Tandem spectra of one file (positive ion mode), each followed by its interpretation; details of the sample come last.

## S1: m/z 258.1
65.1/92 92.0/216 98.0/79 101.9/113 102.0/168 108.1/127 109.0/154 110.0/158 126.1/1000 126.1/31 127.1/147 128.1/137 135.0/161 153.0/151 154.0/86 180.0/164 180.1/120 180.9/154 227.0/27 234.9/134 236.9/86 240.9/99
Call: Tentatively 5-Methylcytidine, Cc1cn(C2OC(CO)C(O)C2O)c(=O)nc1N or a related isomer (C10H15N3O5, [M+H]+). tR 44 s.

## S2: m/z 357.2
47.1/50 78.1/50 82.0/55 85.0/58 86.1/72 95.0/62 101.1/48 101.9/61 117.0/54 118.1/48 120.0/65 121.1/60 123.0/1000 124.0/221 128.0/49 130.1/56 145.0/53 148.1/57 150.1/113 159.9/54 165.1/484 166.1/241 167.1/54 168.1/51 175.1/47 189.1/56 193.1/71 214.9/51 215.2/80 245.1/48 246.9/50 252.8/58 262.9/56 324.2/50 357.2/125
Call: Tentatively Fluanisone, COc1ccccc1N1CCN(CCCC(=O)c2ccc(F)cc2)CC1 (C21H25FN2O2, [M+H]+). Class: Organooxygen compounds. tR 197 s.
Candidates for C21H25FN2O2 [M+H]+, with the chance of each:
  Fluanisone, COc1ccccc1N1CCN(CCCC(=O)c2ccc(F)cc2)CC1 (0.61)
  COc1ccccc1N1CCN(CCCC(=O)c2cccc(F)c2)CC1 (0.09)
  something else (0.30)

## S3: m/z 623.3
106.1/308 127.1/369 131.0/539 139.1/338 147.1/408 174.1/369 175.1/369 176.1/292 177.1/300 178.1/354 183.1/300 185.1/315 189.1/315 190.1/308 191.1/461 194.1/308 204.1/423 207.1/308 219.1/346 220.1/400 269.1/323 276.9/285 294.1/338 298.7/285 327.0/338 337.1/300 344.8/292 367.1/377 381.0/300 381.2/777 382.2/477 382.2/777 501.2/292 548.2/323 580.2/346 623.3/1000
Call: Tentative composition C38H43N2O6+. tR 211 s.
Candidates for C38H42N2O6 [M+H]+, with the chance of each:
  Tetrandrine, COc1ccc2cc1Oc1ccc(cc1)CC1c3cc(c(OC)cc3CCN1C)Oc1c(OC)c(OC)cc3c1C(C2)N(C)CC3 (0.30)
  something else (0.70)

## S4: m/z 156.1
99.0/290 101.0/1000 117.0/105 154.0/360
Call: Tentative composition C9H18NO+. tR 218 s.

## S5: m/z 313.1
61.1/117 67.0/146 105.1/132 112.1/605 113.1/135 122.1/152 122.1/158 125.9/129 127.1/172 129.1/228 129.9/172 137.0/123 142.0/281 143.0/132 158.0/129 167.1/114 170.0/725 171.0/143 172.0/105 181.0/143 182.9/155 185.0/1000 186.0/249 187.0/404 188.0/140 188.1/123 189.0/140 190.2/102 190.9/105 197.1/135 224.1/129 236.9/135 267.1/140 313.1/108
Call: C15H22ClN2O3+; most likely C15H21ClN2O3 as [M+H]+. No structure assigned. tR 223 s.
Candidates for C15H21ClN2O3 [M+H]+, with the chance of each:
  CCN1CCCC1CNC(=O)c1cc(Cl)c(O)cc1OC (0.19)
  CCN1CCCC1CNC(=O)c1c(Cl)ccc(O)c1OC (0.19)
  CCN1CCCC1CNC(=O)c1c(O)ccc(Cl)c1OC (0.06)
  CCN1CCCC1CNC(=O)c1c(OC)ccc(Cl)c1O (0.04)
  CCN1CCCC1CNC(=O)c1cc(Cl)cc(O)c1OC (0.04)
  something else (0.48)

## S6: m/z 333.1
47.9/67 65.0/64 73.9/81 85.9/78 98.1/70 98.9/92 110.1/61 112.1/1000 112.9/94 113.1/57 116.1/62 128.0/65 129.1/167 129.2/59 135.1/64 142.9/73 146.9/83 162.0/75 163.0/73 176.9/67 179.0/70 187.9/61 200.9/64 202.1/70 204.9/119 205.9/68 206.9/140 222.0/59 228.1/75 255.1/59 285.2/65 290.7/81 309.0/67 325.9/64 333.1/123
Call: [M+H]+ of C14H18Cl2N2O3, probably CCN1CCCC1CNC(=O)c1c(O)c(Cl)cc(Cl)c1O. tR 226 s.
Candidates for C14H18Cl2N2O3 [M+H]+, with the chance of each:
  CCN1CCCC1CNC(=O)c1c(O)c(Cl)cc(Cl)c1O (0.72)
  something else (0.28)

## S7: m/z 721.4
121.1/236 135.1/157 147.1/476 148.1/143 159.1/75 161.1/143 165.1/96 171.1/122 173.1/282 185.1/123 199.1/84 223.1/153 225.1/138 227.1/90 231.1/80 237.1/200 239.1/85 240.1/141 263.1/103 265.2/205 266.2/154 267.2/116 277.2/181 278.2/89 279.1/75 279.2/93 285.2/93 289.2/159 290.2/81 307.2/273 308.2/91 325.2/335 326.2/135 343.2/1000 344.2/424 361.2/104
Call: Tentative composition C42H57O10+. Another ion of the same compound would help confirm this. tR 234 s.

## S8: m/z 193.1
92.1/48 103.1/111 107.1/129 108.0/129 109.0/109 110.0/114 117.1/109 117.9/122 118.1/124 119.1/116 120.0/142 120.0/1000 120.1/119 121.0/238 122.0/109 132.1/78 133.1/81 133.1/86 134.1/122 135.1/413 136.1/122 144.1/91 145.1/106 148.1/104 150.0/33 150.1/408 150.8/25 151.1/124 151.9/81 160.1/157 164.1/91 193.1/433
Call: Tentatively Ortho-Methoxyphenylpiperazine, COc1ccccc1N1CCNCC1 (C11H16N2O, [M+H]+). tR 237 s.
Candidates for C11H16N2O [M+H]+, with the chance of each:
  Ortho-Methoxyphenylpiperazine, COc1ccccc1N1CCNCC1 (0.61)
  Para-Methoxyphenylpiperazine, COc1ccc(N2CCNCC2)cc1 (0.17)
  something else (0.22)

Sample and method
Mass spectrometer: maXis
Study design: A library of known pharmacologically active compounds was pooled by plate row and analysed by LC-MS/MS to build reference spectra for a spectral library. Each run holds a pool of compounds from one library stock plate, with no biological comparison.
This injection: dose: 10 µM; extract: methanol; run type: standard
Project: NIH Pharmacologically Active Library
